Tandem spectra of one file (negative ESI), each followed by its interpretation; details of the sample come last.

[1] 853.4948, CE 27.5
  61.987=33
  71.012=119
  85.028=99
  89.023=42
  96.959=240
  97.028=40
  97.065=67
  101.023=82
  113.023=44
  125.096=57 C8H13O-
  137.096=60
  161.044=33
  163.112=55 C11H15O-
  165.127=34
  171.102=299
  185.117=63
  191.143=65
  197.118=82 C11H17O3-
  209.118=218 C12H17O3-
  211.133=231 C12H19O3-
  221.118=33
  229.144=126 C12H21O4-
  235.082=101 C9H15O7-
  237.113=34
  245.191=111 C17H25O-
  253.093=302 C9H17O8-
  263.201=41 C17H27O2-
  289.181=525 C18H25O3-
  291.196=108 C18H27O3-
  307.191=584 C18H27O4-
  308.194=42
  309.207=206 C18H29O4-
  325.202=80 C18H29O5-
  327.218=999 C18H31O5-
  328.221=70
  563.307=40 C27H47O12-
Call: Ion formula probably C45H73O15-.

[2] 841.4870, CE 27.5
  71.010=105
  71.013=158 C3H3O2-
  116.927=323
  219.070=78
  253.092=205 C9H17O8-
  293.212=999 C18H29O3-
  330.176=79
  416.448=104
  441.374=76 C30H49O2-
  841.486=243 precursor
Call: Ion formula probably C44H74O13P-.

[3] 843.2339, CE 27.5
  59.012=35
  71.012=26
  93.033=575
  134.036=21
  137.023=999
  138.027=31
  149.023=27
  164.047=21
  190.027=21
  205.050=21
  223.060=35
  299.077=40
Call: Ion formula C40H43O20-; adduct and structure open.

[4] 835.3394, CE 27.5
  59.012=999
  61.987=35
  71.012=68
  96.959=29
  101.023=22
  135.044=21
  163.039=254 C7H5N3O2-•
  164.047=24
  178.063=323 C8H8N3O2-
  179.070=101 C8H9N3O2-•
  193.086=688 C11H13O3-
  194.090=31
  209.081=88 C11H13O4-
  209.117=57
  211.134=43 C12H19O3-
  225.113=23
  227.129=23
  397.135=31
  403.176=223 C22H27O7-
  613.265=66 C33H41O11-
Call: Ion formula probably C42H51N4O14-.

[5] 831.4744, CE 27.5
  59.012=78
  61.987=161
  71.012=51
  75.007=23
  89.023=26
  97.028=27
  101.023=38
  111.080=21
  113.023=25
  165.127=23
  171.102=34
  183.138=74
  193.123=22
  197.117=83
  209.117=24
  211.133=999 C12H19O3-
  212.137=58
  227.128=25
  235.082=32
  253.092=128 C9H17O8-
  291.197=229 C18H27O3-
  309.207=480 C18H29O4-
  310.210=41
  447.224=88 C21H35O10-
  545.298=35
Call: Ion formula probably C42H71O16-.

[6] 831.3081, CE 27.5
  59.012=23
  71.013=22
  109.028=35
  123.008=29
  125.023=26
  137.023=129
  139.039=31
  149.024=27
  151.003=246
  151.039=23
  152.011=32
  152.047=22
  153.018=27
  166.026=805
  167.034=48
  175.039=34
  177.019=40 C9H5O4-
  181.050=999 C9H9O4-
  182.053=28
  191.033=36
  205.050=65 C11H9O4-
  206.058=32
  220.074=39
  221.081=63 C12H13O4-
  339.088=22
  359.113=25
  372.122=66
  387.107=121
  387.145=262 C21H23O7-
  402.132=137 C21H22O8-•
  403.136=24
  417.155=967 C22H25O8-
  418.159=91
  597.234=91 C32H37O11-
  627.244=369 C33H39O12-
  628.248=60
Call: Likely formula C41H52O18 ([M-H]-, ion C41H51O18-).

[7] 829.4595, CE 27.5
  59.013=209
  61.987=31
  71.013=59
  89.023=50
  97.065=23
  101.023=47
  113.023=31
  125.096=37
  137.096=22
  163.112=42 C11H15O-
  171.102=91 C9H15O3-
  183.138=65 C11H19O2-
  185.117=37
  191.143=46
  209.118=104 C12H17O3-
  211.133=999 C12H19O3-
  212.137=44
  235.083=32
  237.113=20
  245.191=86 C17H25O-
  253.093=104 C9H17O8-
  263.202=23
  277.217=58 C18H29O2-
  289.181=427 C18H25O3-
  290.185=32
  307.192=390 C18H27O4-
  308.195=30
  397.134=32
  447.223=25
  543.283=24
  621.328=44 C33H49O11-
Call: Ion formula probably C42H69O16-.

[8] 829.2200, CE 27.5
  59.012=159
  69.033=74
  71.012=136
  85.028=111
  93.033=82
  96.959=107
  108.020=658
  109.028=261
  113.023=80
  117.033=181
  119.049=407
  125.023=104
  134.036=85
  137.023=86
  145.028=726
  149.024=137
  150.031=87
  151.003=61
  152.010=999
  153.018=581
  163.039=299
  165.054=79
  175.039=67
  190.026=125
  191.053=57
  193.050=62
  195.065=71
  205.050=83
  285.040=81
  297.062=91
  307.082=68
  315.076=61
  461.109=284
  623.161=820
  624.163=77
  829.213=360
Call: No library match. Formula: undetermined. Small ions: 150.031 C6H4N3O2-, 108.020 C4H2N3O-.

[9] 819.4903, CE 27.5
  59.013=71
  71.013=62
  89.023=36
  101.023=46
  111.080=101
  113.023=28
  161.045=25
  167.107=23
  177.128=29
  179.107=20
  195.139=69 C12H19O2-
  197.118=204 C11H17O3-
  209.118=27
  211.134=43 C12H19O3-
  223.133=26
  235.082=43 C9H15O7-
  245.191=24
  247.207=31
  253.093=182 C9H17O8-
  263.202=27
  273.187=22
  275.201=20
  289.181=110 C18H25O3-
  291.197=999 C18H27O3-
  292.200=60
  293.212=288 C18H29O3-
  307.192=238 C18H27O4-
  309.207=447 C18H29O4-
  310.210=25
  527.286=59 C27H43O10-
  543.282=54 C27H43O11-
  819.500=43 precursor
Call: Ion formula probably C45H71O13-.

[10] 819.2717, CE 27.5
  59.013=37
  71.012=31
  89.023=23
  96.959=31
  133.028=37
  149.023=20
  151.003=28
  175.039=24
  209.118=96 C12H17O3-
  211.133=82 C12H19O3-
  284.033=121 C15H8O6-•
  285.040=999 C15H9O6-
  286.044=67
  397.135=36
  447.093=25
  639.207=38
  657.218=344 C33H37O14- loss of C6H10O5
  658.222=56
  819.281=21 precursor
Call: Ion formula probably C39H47O19-.

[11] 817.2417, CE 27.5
  59.012=60
  71.013=67
  85.028=42
  99.019=127
  101.023=37
  111.019=26
  113.023=39
  117.034=34
  125.023=68
  134.036=126
  137.024=40 C7H5O3-
  139.003=40
  140.033=94
  141.041=999 C3H9O6-
  149.023=25
  153.018=47
  154.026=47
  160.016=76
  161.045=30
  168.005=52
  169.050=48 C8H9O4-
  175.003=31
  175.039=94
  193.050=151
  205.050=25
  208.023=34
  223.061=25
  285.040=65 C15H9O6-
  293.045=192 C17H9O5-
  303.094=539 C9H19O11-
  331.068=101 C13H15O10-
  371.084=238 C12H19O13-
  399.097=27
  413.087=110 C21H17O9-
  445.150=65 C23H25O9-
  479.141=29
Call: Ion formula probably C35H45O22-.

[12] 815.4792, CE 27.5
  59.012=93
  61.987=46
  71.012=44
  75.007=32
  89.023=32
  101.023=31
  113.023=21
  171.102=29
  183.138=50
  195.138=48 C12H19O2-
  211.133=999 C12H19O3-
  212.136=43
  223.133=30
  235.082=41 C9H15O7-
  253.093=128 C9H17O8-
  275.201=43 C18H27O2-
  277.217=29
  293.212=663 C18H29O3-
  294.216=45
  447.222=99
  529.301=27
Call: Ion formula probably C42H71O15-.

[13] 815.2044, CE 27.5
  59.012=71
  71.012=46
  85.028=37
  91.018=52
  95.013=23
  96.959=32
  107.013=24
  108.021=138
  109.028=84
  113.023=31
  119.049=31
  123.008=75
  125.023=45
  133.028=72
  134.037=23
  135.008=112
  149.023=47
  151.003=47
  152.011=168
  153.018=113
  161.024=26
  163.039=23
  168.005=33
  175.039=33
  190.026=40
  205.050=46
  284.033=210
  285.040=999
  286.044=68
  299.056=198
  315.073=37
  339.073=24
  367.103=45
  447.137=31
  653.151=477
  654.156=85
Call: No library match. Formula: undetermined. Neutral losses: C6H10O5 to 653.151. Small ions: 108.021 C4H2N3O-.

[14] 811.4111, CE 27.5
  59.012=248
  61.987=47
  71.012=78
  89.023=42
  96.959=49
  97.028=109
  97.065=44
  99.007=130
  101.023=48
  102.055=45
  113.023=48
  123.044=44
  125.096=103
  163.112=134
  181.123=210 C11H17O2-
  185.118=85 C10H17O3-
  191.143=48
  207.102=586 C12H15O3-
  209.118=219 C12H17O3-
  211.133=66
  223.133=59
  225.113=999 C12H17O4-
  226.115=56
  235.081=49
  243.123=124
  245.191=77 C17H25O-
  253.092=60
  289.181=414 C18H25O3-
  291.196=56 C18H27O3-
  307.191=410 C18H27O4-
  311.222=49 C18H31O4-
  443.188=41 C28H27O5-
  461.202=285 C21H33O11-
  653.318=105 C33H49O13- loss of C8H14O3
  733.383=42 C39H57O13- loss of C2H6O3
  751.390=228 C39H59O14- loss of C2H4O2
Call: Ion formula probably C41H63O16-.

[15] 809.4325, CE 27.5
  59.012=195
  69.033=36
  71.013=47
  89.023=37
  97.065=20
  101.023=46
  113.023=28
  125.097=32
  163.112=25
  167.107=27
  179.143=31
  185.117=39
  191.143=43
  195.138=112 C12H19O2-
  205.123=104 C13H17O2-
  207.102=21
  209.117=90
  223.133=999 C13H19O3-
  224.137=34
  235.082=42 C9H15O7-
  245.191=56 C17H25O-
  253.092=105 C9H17O8-
  289.181=294 C18H25O3-
  307.191=284 C18H27O4-
  459.223=93 C22H35O10-
  633.329=44 C34H49O11- loss of C8H16O4
  749.411=21
Call: Ion formula probably C42H65O15-.

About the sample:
Source given for the study: Wisteria sinensis
MS platform: Q Exactive
Dataset: Reference metabolome of Wisteria sinensis, several tissues, redundant spectra removed
